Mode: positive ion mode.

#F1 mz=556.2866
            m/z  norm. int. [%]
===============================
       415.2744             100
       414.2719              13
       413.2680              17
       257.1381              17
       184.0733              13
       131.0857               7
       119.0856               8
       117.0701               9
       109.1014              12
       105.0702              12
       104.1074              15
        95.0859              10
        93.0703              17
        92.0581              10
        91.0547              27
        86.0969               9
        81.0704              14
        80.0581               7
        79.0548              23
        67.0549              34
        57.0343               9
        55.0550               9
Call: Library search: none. No confident formula. Small ions: 131.0857 C10H11+, 119.0856 C9H11+, 117.0701 C9H9+, 109.1014 C8H13+, 105.0702 C8H9+, 104.1074 C5H14NO+, 95.0859 C7H11+, 93.0703 C7H9+, 91.0547 C7H7+, 86.0969 C5H12N+, 81.0704 C6H9+, 79.0548 C6H7+, 67.0549 C5H7+, 57.0343 C3H5O+, 55.0550 C4H7+. Often a marker: 91.0547 (benzyl or tropylium); isomers are possible. It comes off at 2.9 min.

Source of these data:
Sample origin: Golden Syrian hamster
MS platform: Q Exactive Plus
Study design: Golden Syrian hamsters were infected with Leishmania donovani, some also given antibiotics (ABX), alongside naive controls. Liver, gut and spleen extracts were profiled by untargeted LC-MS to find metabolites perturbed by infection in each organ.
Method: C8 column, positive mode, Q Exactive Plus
Health: infected with Leishmania donovani
Material: gut
Treatment: antibiotics
Title: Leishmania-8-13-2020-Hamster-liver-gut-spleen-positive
